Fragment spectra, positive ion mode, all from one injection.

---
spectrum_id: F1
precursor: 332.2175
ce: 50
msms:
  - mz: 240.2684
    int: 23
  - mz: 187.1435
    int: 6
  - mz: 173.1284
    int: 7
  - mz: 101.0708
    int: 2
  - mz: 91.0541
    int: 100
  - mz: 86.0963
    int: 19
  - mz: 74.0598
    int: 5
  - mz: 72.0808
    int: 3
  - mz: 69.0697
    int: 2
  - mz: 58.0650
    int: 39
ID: Ion C15H30N3O5+, likely [M+H]+ of C15H29N3O5; structure open. A better scan would help confirm this. Confidence 0.92. Eluted at 106 s.
Chance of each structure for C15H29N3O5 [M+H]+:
Ile-Thr-Val, CCC(C)C(N)C(=O)NC(C(=O)NC(C(=O)O)C(C)C)C(C)O 0.45
Leu-Thr-Val, CC(C)CC(N)C(=O)NC(C(=O)NC(C(=O)O)C(C)C)C(C)O 0.07
not listed 0.48
Assigned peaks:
m/z 187.1435 C9H19N2O2+
m/z 173.1284 C8H17N2O2+
m/z 91.0541 C7H7+
m/z 86.0963 C5H12N+
m/z 74.0598 C3H8NO+
m/z 58.0650 C3H8N+

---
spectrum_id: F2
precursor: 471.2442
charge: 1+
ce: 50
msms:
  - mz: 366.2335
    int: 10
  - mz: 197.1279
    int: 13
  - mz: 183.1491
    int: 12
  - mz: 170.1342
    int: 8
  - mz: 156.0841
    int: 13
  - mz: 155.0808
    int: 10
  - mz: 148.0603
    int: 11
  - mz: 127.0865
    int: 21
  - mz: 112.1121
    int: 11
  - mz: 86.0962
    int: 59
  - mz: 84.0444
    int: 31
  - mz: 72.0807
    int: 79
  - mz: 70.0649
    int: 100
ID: Ion C21H35N4O8+, likely [M+H]+ of C21H34N4O8; structure open. Confidence 0.88. Eluted at 106 s.
Chance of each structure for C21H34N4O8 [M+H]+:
CCC(C)C(NC(=O)C1CCC(=O)N1)C(=O)NC(C(=O)NC(CCC(=O)O)C(=O)O)C(C)C (in silico) 0.15
CC(C)CC(NC(=O)C1CCC(=O)N1)C(=O)NC(C(=O)NC(CCC(=O)O)C(=O)O)C(C)C (in silico) 0.03
not listed 0.82
Assigned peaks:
m/z 197.1279 C10H17N2O2+
m/z 183.1491 C10H19N2O+
m/z 155.0808 C7H11N2O2+
m/z 148.0603 C5H10NO4+
m/z 127.0865 C6H11N2O+
m/z 112.1121 C7H14N+
m/z 86.0962 C5H12N+
m/z 84.0444 C4H6NO+
m/z 72.0807 C4H10N+
m/z 70.0649 C4H8N+

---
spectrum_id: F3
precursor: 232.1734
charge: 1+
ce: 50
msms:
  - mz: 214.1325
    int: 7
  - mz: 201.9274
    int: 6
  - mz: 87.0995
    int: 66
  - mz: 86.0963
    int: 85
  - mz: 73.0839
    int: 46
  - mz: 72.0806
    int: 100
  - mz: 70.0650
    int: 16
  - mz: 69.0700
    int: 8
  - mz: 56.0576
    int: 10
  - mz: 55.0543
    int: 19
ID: [M+H]+ of C11H22N2O3; a weak lead is ValylIsoleucine, CCC(C)C(NC(=O)C(N)C(C)C)C(=O)O or something close to it. What was isolated is the M+1 isotope of that ion. Confidence 0.51. Eluted at 106 s.

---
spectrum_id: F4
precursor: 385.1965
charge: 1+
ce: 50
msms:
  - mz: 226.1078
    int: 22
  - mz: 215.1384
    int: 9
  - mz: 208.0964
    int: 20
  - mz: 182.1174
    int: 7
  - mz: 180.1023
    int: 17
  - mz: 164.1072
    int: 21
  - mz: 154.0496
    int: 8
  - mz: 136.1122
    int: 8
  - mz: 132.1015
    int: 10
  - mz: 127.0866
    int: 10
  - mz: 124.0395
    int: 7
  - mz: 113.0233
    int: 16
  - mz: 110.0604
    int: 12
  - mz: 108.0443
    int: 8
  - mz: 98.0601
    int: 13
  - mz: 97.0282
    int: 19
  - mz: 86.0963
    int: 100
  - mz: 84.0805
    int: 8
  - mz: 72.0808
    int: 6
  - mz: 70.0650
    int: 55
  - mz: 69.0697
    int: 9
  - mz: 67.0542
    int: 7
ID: Formula candidates: C18H29N2O7+ (score 0.80, explains 95%). The first would be C18H28N2O7 as [M+H]+. Assuming C18H29N2O7+: assigned ions: 226.1078 C11H16NO4+, 215.1384 C10H19N2O3+, 208.0964 C11H14NO3+, 182.1174 C10H16NO2+, 180.1023 C10H14NO2+, 164.1072 C10H14NO+, 154.0496 C7H8NO3+, 136.1122 C9H14N+, 132.1015 C6H14NO2+, 127.0866 C6H11N2O+, 124.0395 C6H6NO2+, 113.0233 C5H5O3+, 110.0604 C6H8NO+, 108.0443 C6H6NO+, 98.0601 C5H8NO+, 97.0282 C5H5O2+, 86.0963 C5H12N+, 84.0805 C5H10N+, 72.0808 C4H10N+, 70.0650 C4H8N+, 69.0697 C5H9+, 67.0542 C5H7+. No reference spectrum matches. Eluted at 106 s.

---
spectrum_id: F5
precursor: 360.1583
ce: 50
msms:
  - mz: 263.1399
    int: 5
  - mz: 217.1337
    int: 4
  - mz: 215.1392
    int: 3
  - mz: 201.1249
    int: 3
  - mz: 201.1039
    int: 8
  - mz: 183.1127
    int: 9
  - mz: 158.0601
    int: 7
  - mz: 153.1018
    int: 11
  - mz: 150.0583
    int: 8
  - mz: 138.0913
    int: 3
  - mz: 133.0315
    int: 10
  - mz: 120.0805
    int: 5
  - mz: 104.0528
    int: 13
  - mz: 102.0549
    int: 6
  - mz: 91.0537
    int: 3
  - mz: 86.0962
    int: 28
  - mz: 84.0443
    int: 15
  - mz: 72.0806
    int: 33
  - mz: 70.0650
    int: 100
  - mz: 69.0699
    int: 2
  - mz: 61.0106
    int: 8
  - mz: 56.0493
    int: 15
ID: Ion C15H26N3O5S+, likely [M+H]+ of C15H25N3O5S; structure open. Confidence 0.71. Eluted at 106 s.
Assigned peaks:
m/z 183.1127 C9H15N2O2+
m/z 158.0601 C10H8NO+
m/z 153.1018 C8H13N2O+
m/z 150.0583 C5H12NO2S+
m/z 133.0315 C5H9O2S+
m/z 120.0805 C8H10N+
m/z 104.0528 C4H10NS+
m/z 102.0549 C4H8NO2+
m/z 86.0962 C5H12N+
m/z 84.0443 C4H6NO+
m/z 72.0806 C4H10N+
m/z 70.0650 C4H8N+
m/z 61.0106 C2H5S+
m/z 56.0493 C3H6N+

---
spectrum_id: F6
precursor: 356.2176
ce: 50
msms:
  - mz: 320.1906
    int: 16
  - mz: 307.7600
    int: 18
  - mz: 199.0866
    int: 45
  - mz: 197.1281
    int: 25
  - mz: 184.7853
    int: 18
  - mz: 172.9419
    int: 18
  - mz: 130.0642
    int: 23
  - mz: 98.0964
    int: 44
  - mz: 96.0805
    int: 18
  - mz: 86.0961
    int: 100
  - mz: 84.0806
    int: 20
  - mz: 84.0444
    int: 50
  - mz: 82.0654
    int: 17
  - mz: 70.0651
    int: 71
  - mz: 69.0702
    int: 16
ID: Ion C17H30N3O5+, likely [M+H]+ of C17H29N3O5; structure open. Confidence 0.77. Eluted at 106 s.
Assigned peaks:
m/z 197.1281 C10H17N2O2+
m/z 130.0642 C9H8N+
m/z 98.0964 C6H12N+
m/z 96.0805 C6H10N+
m/z 86.0961 C5H12N+
m/z 84.0806 C5H10N+
m/z 84.0444 C4H6NO+
m/z 82.0654 C5H8N+
m/z 70.0651 C4H8N+
m/z 69.0702 C5H9+

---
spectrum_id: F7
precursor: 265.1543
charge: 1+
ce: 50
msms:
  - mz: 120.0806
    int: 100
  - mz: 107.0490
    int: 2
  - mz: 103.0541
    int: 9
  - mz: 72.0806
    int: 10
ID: Likely Phenylalanylvaline, CC(C)C(NC(=O)C(N)Cc1ccccc1)C(=O)O or a close isomer (C14H20N2O3, [M+H]+). Confidence 0.79. Eluted at 107 s.
Chance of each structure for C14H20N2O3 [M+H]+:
Phenylalanylvaline, CC(C)C(NC(=O)C(N)Cc1ccccc1)C(=O)O 0.79
not listed 0.21
Assigned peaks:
m/z 120.0806 C8H10N+
m/z 103.0541 C8H7+
m/z 72.0806 C4H10N+

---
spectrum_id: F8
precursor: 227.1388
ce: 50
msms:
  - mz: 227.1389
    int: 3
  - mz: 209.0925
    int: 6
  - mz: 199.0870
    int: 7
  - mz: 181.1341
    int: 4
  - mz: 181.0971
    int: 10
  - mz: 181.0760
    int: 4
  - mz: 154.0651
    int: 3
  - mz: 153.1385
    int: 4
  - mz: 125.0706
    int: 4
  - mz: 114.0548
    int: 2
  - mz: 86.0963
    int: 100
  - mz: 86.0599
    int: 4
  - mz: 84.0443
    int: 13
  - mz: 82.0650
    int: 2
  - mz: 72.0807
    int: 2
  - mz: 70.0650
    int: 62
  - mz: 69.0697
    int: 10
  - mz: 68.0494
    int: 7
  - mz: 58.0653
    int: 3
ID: Ion C11H19N2O3+, likely [M+H]+ of C11H18N2O3; structure open. Confidence 0.88. The spectrum may be mixed. Eluted at 107 s.
Chance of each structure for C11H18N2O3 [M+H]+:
CCC(C)C1NC(=O)C2C(O)CCN2C1=O 0.08
CCC(C)C1NC(=O)C2CCC(O)N2C1=O 0.05
cyclo(2-Hydroxy-Pro-Leu), CC(C)CC1NC(=O)C2(O)CCCN2C1=O 0.04
Staphyloamide A, CCC(C)C1NC(=O)C2(O)CCCN2C1=O 0.04
CC(C)CC1NC(=O)C2C(O)CCN2C1=O 0.03
not listed 0.76
Assigned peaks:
m/z 227.1389 C11H19N2O3+ (precursor)
m/z 181.0971 C9H13N2O2+
m/z 153.1385 C9H17N2+
m/z 125.0706 C6H9N2O+
m/z 86.0963 C5H12N+
m/z 86.0599 C4H8NO+
m/z 84.0443 C4H6NO+
m/z 70.0650 C4H8N+
m/z 69.0697 C5H9+
m/z 68.0494 C4H6N+

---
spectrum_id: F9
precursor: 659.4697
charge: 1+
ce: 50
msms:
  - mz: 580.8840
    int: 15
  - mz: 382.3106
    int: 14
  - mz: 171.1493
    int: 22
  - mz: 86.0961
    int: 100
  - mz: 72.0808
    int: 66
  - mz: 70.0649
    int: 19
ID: Tentative composition C32H63N6O8+. Confidence 0.84. Eluted at 107 s.
Chance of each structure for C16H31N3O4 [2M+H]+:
Val-Leu-Val, CC(C)CC(NC(=O)C(N)C(C)C)C(=O)NC(C(=O)O)C(C)C 0.18
Val-Val-Ile, CCC(C)C(NC(=O)C(NC(=O)C(N)C(C)C)C(C)C)C(=O)O 0.08
Val-Ile-Val, CCC(C)C(NC(=O)C(N)C(C)C)C(=O)NC(C(=O)O)C(C)C 0.05
Val-Val-Leu, CC(C)CC(NC(=O)C(NC(=O)C(N)C(C)C)C(C)C)C(=O)O 0.04
not listed 0.65
Assigned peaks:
m/z 171.1493 C9H19N2O+
m/z 86.0961 C5H12N+
m/z 72.0808 C4H10N+
m/z 70.0649 C4H8N+

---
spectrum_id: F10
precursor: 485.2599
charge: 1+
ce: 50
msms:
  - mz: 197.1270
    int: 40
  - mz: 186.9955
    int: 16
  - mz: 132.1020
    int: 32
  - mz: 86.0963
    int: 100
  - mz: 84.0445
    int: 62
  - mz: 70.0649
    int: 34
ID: Tentative composition C22H37N4O8+. Confidence 0.68. Eluted at 107 s.
Assigned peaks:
m/z 132.1020 C6H14NO2+
m/z 86.0963 C5H12N+
m/z 84.0445 C4H6NO+
m/z 70.0649 C4H8N+

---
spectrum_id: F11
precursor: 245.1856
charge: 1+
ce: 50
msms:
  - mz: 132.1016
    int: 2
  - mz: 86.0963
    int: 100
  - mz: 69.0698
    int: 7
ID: [M+H]+ of C12H24N2O3; a weak lead is H-Leu-Ile-OH, CCC(C)C(NC(=O)C(N)CC(C)C)C(=O)O or something close to it. Confidence 0.52. Eluted at 108 s.
Chance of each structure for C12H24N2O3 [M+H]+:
Isoleucylisoleucine, CCC(C)C(N)C(=O)NC(C(=O)O)C(C)CC 0.06
Leucylleucine, CC(C)CC(N)C(=O)NC(CC(C)C)C(=O)O 0.05
H-Leu-Ile-OH, CCC(C)C(NC(=O)C(N)CC(C)C)C(=O)O 0.05
H-Ile-Leu-OH, CCC(C)C(N)C(=O)NC(CC(C)C)C(=O)O 0.04
not listed 0.80
Assigned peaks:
m/z 86.0963 C5H12N+
m/z 69.0698 C5H9+

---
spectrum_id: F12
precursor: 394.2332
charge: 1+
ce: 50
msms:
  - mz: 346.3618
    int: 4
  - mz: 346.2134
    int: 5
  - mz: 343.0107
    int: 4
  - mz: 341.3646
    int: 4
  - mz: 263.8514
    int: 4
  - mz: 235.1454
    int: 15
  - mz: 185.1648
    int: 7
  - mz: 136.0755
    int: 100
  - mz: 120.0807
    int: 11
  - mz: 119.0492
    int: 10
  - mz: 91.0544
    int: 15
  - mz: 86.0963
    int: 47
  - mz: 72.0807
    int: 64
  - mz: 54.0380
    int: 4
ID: [M+H]+ of C20H31N3O5; a weak lead is Tyr-Val-Leu, CC(C)CC(NC(=O)C(NC(=O)C(N)Cc1ccc(O)cc1)C(C)C)C(=O)O or something close to it. Confidence 0.52. Eluted at 108 s.
Chance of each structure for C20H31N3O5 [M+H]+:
Tyr-Val-Leu, CC(C)CC(NC(=O)C(NC(=O)C(N)Cc1ccc(O)cc1)C(C)C)C(=O)O 0.25
Tyr-Val-Ile, CCC(C)C(NC(=O)C(NC(=O)C(N)Cc1ccc(O)cc1)C(C)C)C(=O)O 0.07
not listed 0.68
Assigned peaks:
m/z 185.1648 C10H21N2O+
m/z 136.0755 C8H10NO+
m/z 120.0807 C8H10N+
m/z 119.0492 C8H7O+
m/z 91.0544 C7H7+
m/z 86.0963 C5H12N+
m/z 72.0807 C4H10N+

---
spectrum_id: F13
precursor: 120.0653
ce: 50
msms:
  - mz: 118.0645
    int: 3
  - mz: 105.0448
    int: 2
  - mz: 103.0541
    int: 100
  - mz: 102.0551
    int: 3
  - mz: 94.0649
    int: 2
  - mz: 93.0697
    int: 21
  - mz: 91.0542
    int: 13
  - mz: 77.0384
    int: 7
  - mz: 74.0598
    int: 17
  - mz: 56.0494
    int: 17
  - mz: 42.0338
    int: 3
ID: Composition C4H10NO3+; not identified further. Eluted at 108 s.

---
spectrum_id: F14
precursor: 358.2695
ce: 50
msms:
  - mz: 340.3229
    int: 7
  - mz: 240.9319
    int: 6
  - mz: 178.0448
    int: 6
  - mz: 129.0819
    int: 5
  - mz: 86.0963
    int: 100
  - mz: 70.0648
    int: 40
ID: Tentative composition C18H36N3O4+. Confidence 0.73. Eluted at 108 s.
Chance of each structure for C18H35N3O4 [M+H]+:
Leu-leu-leu, CC(C)CC(N)C(=O)NC(CC(C)C)C(=O)NC(CC(C)C)C(=O)O 0.11
Ile-Ile-Ile, CCC(C)C(N)C(=O)NC(C(=O)NC(C(=O)O)C(C)CC)C(C)CC 0.07
Leu-Ile-Ile, CCC(C)C(NC(=O)C(NC(=O)C(N)CC(C)C)C(C)CC)C(=O)O 0.05
CCCCCCC(=O)NC(CC(C)C)C(=O)NC(CCCN)C(=O)O (in silico) 0.05
Leu-Leu-Ile, CCC(C)C(NC(=O)C(CC(C)C)NC(=O)C(N)CC(C)C)C(=O)O 0.04
not listed 0.68
Assigned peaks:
m/z 86.0963 C5H12N+
m/z 70.0648 C4H8N+

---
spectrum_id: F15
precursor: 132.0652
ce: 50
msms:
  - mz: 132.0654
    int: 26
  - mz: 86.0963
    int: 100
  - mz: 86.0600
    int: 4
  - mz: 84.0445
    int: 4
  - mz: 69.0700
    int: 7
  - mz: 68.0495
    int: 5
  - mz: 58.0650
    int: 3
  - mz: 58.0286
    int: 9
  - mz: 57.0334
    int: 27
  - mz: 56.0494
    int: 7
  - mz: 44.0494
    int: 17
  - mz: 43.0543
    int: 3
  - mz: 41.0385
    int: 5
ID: Composition C5H10NO3+; not identified further. Some main peaks are unassigned, so the spectrum may be mixed. The spectrum may be mixed. Eluted at 108 s.

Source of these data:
Species: Escherichia coli
Instrument: Thermo Orbitrap Exploris 240
Sample metadata: material: culture supernatant; strain: clinical isolate; time: 4 h; dose: 4x MIC
Title: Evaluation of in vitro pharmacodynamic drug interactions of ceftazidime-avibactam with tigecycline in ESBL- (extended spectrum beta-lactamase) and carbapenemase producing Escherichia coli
